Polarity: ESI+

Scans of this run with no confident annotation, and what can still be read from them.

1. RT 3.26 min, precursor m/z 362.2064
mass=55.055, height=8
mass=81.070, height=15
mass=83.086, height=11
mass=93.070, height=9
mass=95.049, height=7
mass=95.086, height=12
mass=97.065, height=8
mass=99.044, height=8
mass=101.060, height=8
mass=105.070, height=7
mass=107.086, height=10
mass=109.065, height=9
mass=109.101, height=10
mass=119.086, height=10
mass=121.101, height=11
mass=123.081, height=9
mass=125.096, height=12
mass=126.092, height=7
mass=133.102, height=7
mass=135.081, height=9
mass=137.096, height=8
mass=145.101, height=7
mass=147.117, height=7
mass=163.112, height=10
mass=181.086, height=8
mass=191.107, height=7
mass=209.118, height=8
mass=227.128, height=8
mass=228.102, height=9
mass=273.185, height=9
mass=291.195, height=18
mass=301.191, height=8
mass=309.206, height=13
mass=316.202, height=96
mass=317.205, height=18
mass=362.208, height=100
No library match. Candidate ion formulas, none certain: C19H28N3O4+ (score 0.34, explains 94%). Mass differences fit CH2O2 to 316.202. Fragments with one fitting formula: 147.117 C11H15+, 145.101 C11H13+, 137.096 C9H13O+, 135.081 C9H11O+, 133.102 C10H13+, 126.092 C7H12NO+, 125.096 C8H13O+, 123.081 C8H11O+, 121.101 C9H13+, 119.086 C9H11+, 109.101 C8H13+, 109.065 C7H9O+, 107.086 C8H11+, 105.070 C8H9+, 101.060 C5H9O2+, 99.044 C5H7O2+, 97.065 C6H9O+, 95.086 C7H11+, 95.049 C6H7O+, 93.070 C7H9+, 83.086 C6H11+, 81.070 C6H9+, 55.055 C4H7+.

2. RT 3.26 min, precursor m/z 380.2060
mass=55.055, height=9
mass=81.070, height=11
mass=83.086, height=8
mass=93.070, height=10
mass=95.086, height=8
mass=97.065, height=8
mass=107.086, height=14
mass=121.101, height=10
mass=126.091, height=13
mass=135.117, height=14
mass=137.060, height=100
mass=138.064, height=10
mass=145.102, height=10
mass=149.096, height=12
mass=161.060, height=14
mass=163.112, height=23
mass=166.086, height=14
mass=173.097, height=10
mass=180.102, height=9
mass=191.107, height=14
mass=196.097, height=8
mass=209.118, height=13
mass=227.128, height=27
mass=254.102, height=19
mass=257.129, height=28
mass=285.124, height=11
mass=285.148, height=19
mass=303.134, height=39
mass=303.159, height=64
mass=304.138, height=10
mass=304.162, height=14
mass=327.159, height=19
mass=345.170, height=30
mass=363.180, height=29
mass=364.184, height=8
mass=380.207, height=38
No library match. Formula: undetermined. Mass differences fit NH3 to 363.180, H2O + NH3 to 345.170. Fragments with one fitting formula: 163.112 C11H15O+, 149.096 C10H13O+, 145.102 C11H13+, 135.117 C10H15+, 126.091 C7H12NO+, 121.101 C9H13+, 107.086 C8H11+, 97.065 C6H9O+, 95.086 C7H11+, 93.070 C7H9+, 83.086 C6H11+, 81.070 C6H9+, 55.055 C4H7+.

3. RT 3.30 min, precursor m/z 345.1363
mass=125.096, height=4 <C8H13O+>
mass=166.078, height=7
mass=201.047, height=100 <C13H10Cl+ loss of C6H12N2O2>
mass=202.050, height=14
mass=203.044, height=19
mass=291.196, height=6
Likely formula C19H21ClN2O2 ([M+H]+, ion C19H22ClN2O2+). Likely class: Benzene and substituted derivatives.
Possible structures for C19H21ClN2O2 [M+H]+ (probability): De(carboxymethoxy) cetirizine acetic acid, O=C(O)CN1CCN(C(c2ccccc2)c2ccc(Cl)cc2)CC1: 0.54; other: 0.46

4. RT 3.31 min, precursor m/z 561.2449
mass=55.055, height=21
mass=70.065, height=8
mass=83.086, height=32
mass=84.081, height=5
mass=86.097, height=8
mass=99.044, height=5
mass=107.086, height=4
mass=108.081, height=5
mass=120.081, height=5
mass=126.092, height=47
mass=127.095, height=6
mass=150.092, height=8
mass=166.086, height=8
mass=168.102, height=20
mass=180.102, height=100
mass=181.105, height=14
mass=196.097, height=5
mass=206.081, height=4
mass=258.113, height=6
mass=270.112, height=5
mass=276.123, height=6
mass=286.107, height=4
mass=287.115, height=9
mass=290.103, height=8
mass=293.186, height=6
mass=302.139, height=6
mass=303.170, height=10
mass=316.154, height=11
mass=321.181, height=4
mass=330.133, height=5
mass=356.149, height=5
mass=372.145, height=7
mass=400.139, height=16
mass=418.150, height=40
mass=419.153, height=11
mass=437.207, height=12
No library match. Candidate ion formulas, none certain: C28H37N2O10+ (score 0.23, explains 91%). Fragments with one fitting formula: 150.092 C9H12NO+, 126.092 C7H12NO+, 120.081 C8H10N+, 86.097 C5H12N+, 83.086 C6H11+, 70.065 C4H8N+, 55.055 C4H7+.

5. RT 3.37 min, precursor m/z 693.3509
mass=55.055, height=8 <C4H7+>
mass=70.065, height=5 <C4H8N+>
mass=81.034, height=8 <C5H5O+>
mass=83.086, height=5 <C6H11+>
mass=84.081, height=5 <C5H10N+>
mass=86.096, height=4 <C5H12N+>
mass=95.049, height=4 <C6H7O+>
mass=126.092, height=10 <C7H12NO+>
mass=134.097, height=4 <C9H12N+>
mass=150.092, height=4 <C9H12NO+>
mass=168.102, height=8 <C9H14NO2+>
mass=180.102, height=56 <C10H14NO2+>
mass=181.106, height=4
mass=289.118, height=9 <C15H17N2O4+>
mass=303.171, height=4 <C17H23N2O3+>
mass=389.171, height=100 <C20H25N2O6+>
mass=390.174, height=24
Tentative composition C35H50N4NaO9+. This ion alone may not settle the call.

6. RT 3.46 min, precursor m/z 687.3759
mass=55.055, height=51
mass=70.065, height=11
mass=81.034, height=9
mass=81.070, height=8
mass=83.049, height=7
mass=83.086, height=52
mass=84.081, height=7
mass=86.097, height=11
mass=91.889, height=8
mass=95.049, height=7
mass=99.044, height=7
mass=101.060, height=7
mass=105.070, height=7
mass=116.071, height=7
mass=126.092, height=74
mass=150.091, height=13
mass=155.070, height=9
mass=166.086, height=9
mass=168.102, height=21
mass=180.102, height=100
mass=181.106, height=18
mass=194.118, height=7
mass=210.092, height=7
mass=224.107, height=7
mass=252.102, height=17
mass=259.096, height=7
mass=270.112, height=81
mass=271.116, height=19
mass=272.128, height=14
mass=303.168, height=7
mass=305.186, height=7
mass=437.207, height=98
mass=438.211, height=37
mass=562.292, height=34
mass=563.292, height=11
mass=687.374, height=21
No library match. Formula: undetermined. Fragments with one fitting formula: 150.091 C9H12NO+, 126.092 C7H12NO+, 116.071 C5H10NO2+, 105.070 C8H9+, 101.060 C5H9O2+, 99.044 C5H7O2+, 95.049 C6H7O+, 86.097 C5H12N+, 84.081 C5H10N+, 83.086 C6H11+, 83.049 C5H7O+, 81.070 C6H9+, 81.034 C5H5O+, 70.065 C4H8N+, 55.055 C4H7+.

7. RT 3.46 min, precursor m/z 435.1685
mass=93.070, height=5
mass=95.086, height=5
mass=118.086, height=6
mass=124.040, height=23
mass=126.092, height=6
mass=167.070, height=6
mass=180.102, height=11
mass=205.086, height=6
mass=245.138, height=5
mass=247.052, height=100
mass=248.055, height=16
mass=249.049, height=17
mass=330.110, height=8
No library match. Formula: undetermined. Fragments with one fitting formula: 126.092 C7H12NO+, 124.040 C6H6NO2+, 118.086 C5H12NO2+, 95.086 C7H11+.

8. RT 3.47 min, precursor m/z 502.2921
mass=55.055, height=5 <C4H7+>
mass=81.070, height=6 <C6H9+>
mass=83.086, height=6 <C6H11+>
mass=85.065, height=4 <C5H9O+>
mass=107.086, height=4 <C8H11+>
mass=126.091, height=10 <C7H12NO+>
mass=138.092, height=14 <C8H12NO+>
mass=152.071, height=8 <C8H10NO2+>
mass=166.086, height=12 <C9H12NO2+>
mass=168.102, height=5 <C9H14NO2+>
mass=180.102, height=100 <C10H14NO2+>
mass=181.105, height=9
mass=194.082, height=23 <C10H12NO3+>
mass=196.097, height=5 <C10H14NO3+>
mass=210.113, height=14 <C11H16NO3+>
mass=255.112, height=5 <C15H15N2O2+>
mass=271.108, height=9 <C15H15N2O3+>
mass=272.115, height=5
mass=273.123, height=21 <C15H17N2O3+>
mass=274.127, height=4
mass=303.171, height=11 <C17H23N2O3+ loss of C10H17NO3>
mass=305.186, height=4 <C17H25N2O3+ loss of C10H15NO3>
mass=315.134, height=4 <C17H19N2O4+ loss of C10H21NO2>
mass=331.129, height=17 <C17H19N2O5+ loss of C10H21NO>
mass=332.132, height=5
mass=333.144, height=27 <C17H21N2O5+ loss of C10H19NO>
mass=334.147, height=4
mass=345.145, height=69 <C18H21N2O5+ loss of C9H19NO>
mass=346.148, height=13
mass=361.139, height=13 <C18H21N2O6+ loss of C9H19N>
mass=470.229, height=21
mass=471.232, height=7
Tentative composition C27H40N3O6+. The call may need more than this one scan.

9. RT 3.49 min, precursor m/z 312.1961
mass=55.055, height=7 <C4H7+>
mass=71.049, height=3 <C4H7O+>
mass=81.070, height=4 <C6H9+>
mass=83.049, height=3 <C5H7O+>
mass=85.065, height=3 <C5H9O+>
mass=93.070, height=4 <C7H9+>
mass=95.086, height=3 <C7H11+>
mass=97.065, height=3 <C6H9O+>
mass=97.101, height=2 <C7H13+>
mass=99.044, height=2 <C5H7O2+>
mass=99.081, height=3 <C6H11O+>
mass=101.060, height=7 <C5H9O2+>
mass=105.070, height=6 <C8H9+>
mass=107.086, height=8 <C8H11+>
mass=109.101, height=4 <C8H13+>
mass=119.086, height=3 <C9H11+ loss of C11H15NO2>
mass=121.102, height=2 <C9H13+ loss of C11H13NO2>
mass=123.081, height=5 <C8H11O+ loss of C12H15NO>
mass=125.060, height=3 <C7H9O2+ loss of C13H17N>
mass=125.096, height=6 <C8H13O+ loss of C12H13NO>
mass=127.112, height=5 <C8H15O+ loss of C12H11NO>
mass=133.102, height=3 <C10H13+ loss of C10H13NO2>
mass=135.117, height=3 <C10H15+ loss of C10H11NO2>
mass=147.117, height=3 <C11H15+ loss of C9H11NO2>
mass=151.112, height=3 <C10H15O+ loss of C10H11NO>
mass=155.107, height=4 <C9H15O2+ loss of C11H11N>
mass=169.086, height=3
mass=175.148, height=5 <C13H19+ loss of C7H7NO2>
mass=193.159, height=6 <C13H21O+ loss of C7H5NO>
mass=211.169, height=5
mass=212.144, height=32 <C15H18N+ loss of C5H8O2>
mass=213.147, height=5
mass=275.201, height=4
mass=277.180, height=3
mass=293.211, height=4
mass=312.196, height=100 <C20H26NO2+ precursor>
Tentative composition C20H26NO2+. This ion alone may not settle the call.

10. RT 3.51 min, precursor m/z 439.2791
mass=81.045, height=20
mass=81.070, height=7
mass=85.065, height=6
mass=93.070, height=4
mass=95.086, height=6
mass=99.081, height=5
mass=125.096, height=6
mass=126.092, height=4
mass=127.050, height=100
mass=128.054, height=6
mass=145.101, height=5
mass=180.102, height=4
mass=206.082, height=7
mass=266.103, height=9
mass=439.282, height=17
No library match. Candidate ion formulas, none certain: C23H39N2O6+ (score 0.14, explains 96%). Fragments with one fitting formula: 127.050 C5H7N2O2+, 125.096 C8H13O+, 99.081 C6H11O+, 95.086 C7H11+, 85.065 C5H9O+, 81.070 C6H9+, 81.045 C4H5N2+.

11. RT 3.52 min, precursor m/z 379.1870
mass=55.055, height=21 <C4H7+>
mass=81.070, height=14 <C6H9+>
mass=83.086, height=24 <C6H11+>
mass=93.070, height=13 <C7H9+>
mass=95.086, height=13 <C7H11+>
mass=99.044, height=10 <C5H7O2+>
mass=105.070, height=8 <C8H9+>
mass=107.086, height=10 <C8H11+>
mass=121.065, height=9 <C8H9O+>
mass=126.092, height=43 <C7H12NO+>
mass=135.081, height=10 <C9H11O+>
mass=151.076, height=8 <C9H11O2+>
mass=155.070, height=8 <C8H11O3+>
mass=166.087, height=16 <C9H12NO2+>
mass=178.087, height=25 <C10H12NO2+>
mass=180.102, height=11 <C10H14NO2+ loss of C9H13NO4>
mass=194.082, height=55 <C10H12NO3+ loss of C9H15NO3>
mass=194.118, height=12 <C11H16NO2+ loss of C8H11NO4>
mass=201.128, height=9 <C14H17O+ loss of C5H10N2O5>
mass=204.066, height=10 <C11H10NO3+ loss of C8H17NO3>
mass=219.138, height=15 <C14H19O2+ loss of C5H8N2O4>
mass=222.076, height=27 <C11H12NO4+ loss of C8H15NO2>
mass=236.092, height=100 <C12H14NO4+ loss of C7H13NO2>
mass=236.128, height=14 <C13H18NO3+ loss of C6H9NO3>
mass=237.095, height=12
mass=237.149, height=14 <C14H21O3+ loss of C5H6N2O3>
mass=254.102, height=37 <C12H16NO5+ loss of C7H11NO>
mass=254.138, height=12 <C13H20NO4+ loss of C6H7NO2>
mass=255.159, height=28 <C14H23O4+ loss of C5H4N2O2>
mass=256.162, height=11
mass=314.129, height=9
mass=325.164, height=12 <C17H25O6+ loss of C2H2N2>
mass=343.173, height=12
mass=360.134, height=8
mass=361.176, height=8 <C19H25N2O5+ loss of H2O>
mass=361.202, height=9
Tentative composition C19H27N2O6+.

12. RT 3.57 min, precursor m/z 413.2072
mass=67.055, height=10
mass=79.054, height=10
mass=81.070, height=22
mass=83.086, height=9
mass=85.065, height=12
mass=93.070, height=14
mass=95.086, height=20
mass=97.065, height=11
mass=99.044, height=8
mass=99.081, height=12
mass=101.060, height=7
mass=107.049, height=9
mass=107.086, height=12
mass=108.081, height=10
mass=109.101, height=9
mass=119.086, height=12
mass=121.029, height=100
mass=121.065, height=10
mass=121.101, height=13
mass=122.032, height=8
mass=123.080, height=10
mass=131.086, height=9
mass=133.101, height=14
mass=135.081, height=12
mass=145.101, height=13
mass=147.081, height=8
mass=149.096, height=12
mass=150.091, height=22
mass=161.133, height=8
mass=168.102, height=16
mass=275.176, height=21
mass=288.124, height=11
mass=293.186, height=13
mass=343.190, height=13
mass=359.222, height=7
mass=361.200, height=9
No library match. Candidate ion formulas, none certain: C23H29N2O5+ (score 0.62, explains 100%). Top candidate: [M+H]+ of C23H28N2O5. If C23H29N2O5+: fragments: 343.190 C21H27O4+, 293.186 C16H25N2O3+, 288.124 C16H18NO4+, 275.176 C16H23N2O2+, 168.102 C9H14NO2+, 161.133 C12H17+, 150.091 C9H12NO+, 149.096 C10H13O+, 147.081 C10H11O+, 145.101 C11H13+, 135.081 C9H11O+, 133.101 C10H13+, 131.086 C10H11+, 123.080 C8H11O+, 121.101 C9H13+, 121.065 C8H9O+, 121.029 C7H5O2+, 119.086 C9H11+, 109.101 C8H13+, 108.081 C7H10N+, 107.086 C8H11+, 107.049 C7H7O+, 101.060 C5H9O2+, 99.081 C6H11O+, 99.044 C5H7O2+, 97.065 C6H9O+, 95.086 C7H11+, 93.070 C7H9+, 85.065 C5H9O+, 83.086 C6H11+, 81.070 C6H9+, 79.054 C6H7+, 67.055 C5H7+.

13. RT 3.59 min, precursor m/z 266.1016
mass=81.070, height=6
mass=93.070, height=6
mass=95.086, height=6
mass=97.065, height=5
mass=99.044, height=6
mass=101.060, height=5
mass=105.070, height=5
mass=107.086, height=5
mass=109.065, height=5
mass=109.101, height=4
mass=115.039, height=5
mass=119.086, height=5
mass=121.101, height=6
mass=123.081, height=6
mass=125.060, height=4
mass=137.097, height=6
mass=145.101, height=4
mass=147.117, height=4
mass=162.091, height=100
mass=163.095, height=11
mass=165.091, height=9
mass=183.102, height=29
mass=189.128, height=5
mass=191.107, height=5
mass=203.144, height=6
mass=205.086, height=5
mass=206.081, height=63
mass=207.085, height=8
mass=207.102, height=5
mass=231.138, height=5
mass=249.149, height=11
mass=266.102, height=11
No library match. Candidate ion formulas, none certain: C13H16NO5+ (score 0.31, explains 79%). Mass differences fit C2H4O2 to 206.081. Fragments with one fitting formula: 137.097 C9H13O+, 123.081 C8H11O+, 121.101 C9H13+, 119.086 C9H11+, 115.039 C5H7O3+, 107.086 C8H11+, 105.070 C8H9+, 99.044 C5H7O2+, 95.086 C7H11+, 93.070 C7H9+, 81.070 C6H9+.

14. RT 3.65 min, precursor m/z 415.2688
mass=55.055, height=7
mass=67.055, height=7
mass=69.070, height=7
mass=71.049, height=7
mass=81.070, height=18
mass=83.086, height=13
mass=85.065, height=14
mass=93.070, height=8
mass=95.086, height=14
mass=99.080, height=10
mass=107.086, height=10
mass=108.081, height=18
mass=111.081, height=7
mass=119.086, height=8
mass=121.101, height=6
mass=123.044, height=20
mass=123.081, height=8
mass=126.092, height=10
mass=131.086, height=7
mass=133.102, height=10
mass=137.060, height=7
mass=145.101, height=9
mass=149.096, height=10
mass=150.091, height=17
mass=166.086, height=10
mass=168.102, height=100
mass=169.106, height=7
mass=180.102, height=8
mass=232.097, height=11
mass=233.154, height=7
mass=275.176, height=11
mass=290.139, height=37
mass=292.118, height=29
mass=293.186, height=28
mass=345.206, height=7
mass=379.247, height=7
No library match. Formula: undetermined. Fragments with one fitting formula: 150.091 C9H12NO+, 149.096 C10H13O+, 145.101 C11H13+, 133.102 C10H13+, 131.086 C10H11+, 126.092 C7H12NO+, 123.081 C8H11O+, 123.044 C7H7O2+, 121.101 C9H13+, 119.086 C9H11+, 111.081 C7H11O+, 108.081 C7H10N+, 107.086 C8H11+, 99.080 C6H11O+, 95.086 C7H11+, 93.070 C7H9+, 85.065 C5H9O+, 83.086 C6H11+, 81.070 C6H9+, 71.049 C4H7O+, 69.070 C5H9+, 67.055 C5H7+, 55.055 C4H7+.

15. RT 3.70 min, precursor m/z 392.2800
mass=55.055, height=13 <C4H7+>
mass=57.070, height=12 <C4H9+>
mass=69.070, height=5 <C5H9+>
mass=70.065, height=5
mass=71.086, height=14 <C5H11+>
mass=79.054, height=5 <C6H7+>
mass=81.070, height=8 <C6H9+>
mass=83.086, height=8 <C6H11+>
mass=85.065, height=6 <C5H9O+>
mass=93.070, height=8 <C7H9+>
mass=95.049, height=4 <C6H7O+>
mass=95.086, height=7 <C7H11+>
mass=97.065, height=6 <C6H9O+>
mass=99.080, height=4 <C6H11O+>
mass=101.060, height=6 <C5H9O2+>
mass=107.086, height=6 <C8H11+>
mass=111.081, height=5 <C7H11O+>
mass=119.086, height=5 <C9H11+>
mass=121.065, height=4 <C8H9O+>
mass=121.101, height=6 <C9H13+>
mass=123.081, height=6 <C8H11O+>
mass=125.096, height=7 <C8H13O+>
mass=131.086, height=5 <C10H11+>
mass=133.102, height=7 <C10H13+>
mass=135.081, height=4 <C9H11O+>
mass=147.117, height=4 <C11H15+>
mass=149.024, height=100 <C8H5O3+>
mass=149.096, height=6 <C10H13O+>
mass=150.027, height=18
mass=167.034, height=8 <C8H7O4+>
mass=274.217, height=13 <C18H28NO+ loss of C5H10O3>
mass=292.227, height=14 <C18H30NO2+ loss of C5H8O2>
mass=343.202, height=5
mass=357.206, height=7
mass=375.214, height=7
mass=392.280, height=66 <C23H38NO4+ precursor>
Tentative composition C23H38NO4+.

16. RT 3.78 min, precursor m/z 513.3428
mass=55.055, height=24 <C4H7+>
mass=67.055, height=28 <C5H7+>
mass=69.070, height=22 <C5H9+>
mass=79.054, height=19 <C6H7+>
mass=81.070, height=100 <C6H9+>
mass=83.086, height=34 <C6H11+>
mass=85.065, height=39 <C5H9O+>
mass=93.070, height=30 <C7H9+>
mass=95.086, height=72 <C7H11+>
mass=99.081, height=75 <C6H11O+>
mass=101.060, height=17 <C5H9O2+>
mass=105.070, height=20 <C8H9+>
mass=107.086, height=28 <C8H11+>
mass=109.101, height=30 <C8H13+>
mass=111.044, height=18 <C6H7O2+>
mass=111.081, height=21 <C7H11O+>
mass=119.086, height=30 <C9H11+>
mass=121.101, height=33 <C9H13+>
mass=126.092, height=17
mass=131.086, height=21 <C10H11+>
mass=133.101, height=24 <C10H13+>
mass=135.081, height=17 <C9H11O+>
mass=145.101, height=26 <C11H13+>
mass=147.117, height=23 <C11H15+>
mass=150.092, height=35
mass=159.117, height=37 <C12H15+>
mass=161.133, height=23 <C12H17+>
mass=180.102, height=37
mass=185.133, height=23 <C14H17+>
mass=203.143, height=16 <C14H19O+>
mass=221.154, height=27 <C14H21O2+>
mass=275.176, height=23
mass=285.160, height=26
mass=357.181, height=28
mass=389.171, height=18
mass=422.244, height=32
Likely formula C28H48O8 ([M+H]+, ion C28H49O8+).
